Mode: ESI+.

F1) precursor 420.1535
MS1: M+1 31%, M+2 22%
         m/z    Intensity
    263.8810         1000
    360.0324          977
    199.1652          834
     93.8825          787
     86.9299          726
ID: Ion formula probably C21H23N3NaO5+. A better scan would help confirm this. Much of the strong signal is not assigned to this ion. RT = 89 s

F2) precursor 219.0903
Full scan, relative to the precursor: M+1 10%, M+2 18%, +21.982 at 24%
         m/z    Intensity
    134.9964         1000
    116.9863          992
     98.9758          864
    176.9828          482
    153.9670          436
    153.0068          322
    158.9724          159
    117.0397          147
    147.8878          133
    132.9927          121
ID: Probably not a sample metabolite as such: calcium adduct ion, CaC8H19O4+. RT = 89 s

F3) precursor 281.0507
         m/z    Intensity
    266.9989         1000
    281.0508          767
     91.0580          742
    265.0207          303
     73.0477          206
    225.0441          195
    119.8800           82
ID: Likely siloxane background ion. RT = 90 s

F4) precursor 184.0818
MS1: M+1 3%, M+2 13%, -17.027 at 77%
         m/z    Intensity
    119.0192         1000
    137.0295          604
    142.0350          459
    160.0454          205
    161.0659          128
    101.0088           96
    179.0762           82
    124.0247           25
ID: Probably not a sample metabolite as such: magnesium adduct ion, MgC7H14NO3+. RT = 90 s

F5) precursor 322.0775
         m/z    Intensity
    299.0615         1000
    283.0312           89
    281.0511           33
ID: Likely siloxane background ion. RT = 90 s

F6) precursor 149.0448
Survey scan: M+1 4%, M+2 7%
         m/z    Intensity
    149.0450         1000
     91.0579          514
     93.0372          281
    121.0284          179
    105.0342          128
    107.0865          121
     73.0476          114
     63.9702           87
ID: Ion formula C5H9O5+; adduct and structure open. Another ion of the same compound would help confirm this. RT = 90 s

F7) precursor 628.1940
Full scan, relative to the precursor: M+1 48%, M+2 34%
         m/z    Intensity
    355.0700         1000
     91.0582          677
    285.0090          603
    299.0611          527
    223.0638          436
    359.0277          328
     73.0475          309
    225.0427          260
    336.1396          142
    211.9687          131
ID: Likely siloxane background ion. RT = 90 s

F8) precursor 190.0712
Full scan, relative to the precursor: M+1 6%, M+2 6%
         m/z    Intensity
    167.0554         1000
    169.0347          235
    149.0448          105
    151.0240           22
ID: Likely siloxane background ion. RT = 91 s

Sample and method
Organism or sample type: Homo sapiens
MS platform: Thermo Scientific Q Exactive Orbitrap
Treatment: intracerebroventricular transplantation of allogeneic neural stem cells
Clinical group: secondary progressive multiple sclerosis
Material: cerebrospinal fluid
Time: run-in start (before transplantation)
Method: lipidomics positive mode
Sample metadata: time group: START
Dataset: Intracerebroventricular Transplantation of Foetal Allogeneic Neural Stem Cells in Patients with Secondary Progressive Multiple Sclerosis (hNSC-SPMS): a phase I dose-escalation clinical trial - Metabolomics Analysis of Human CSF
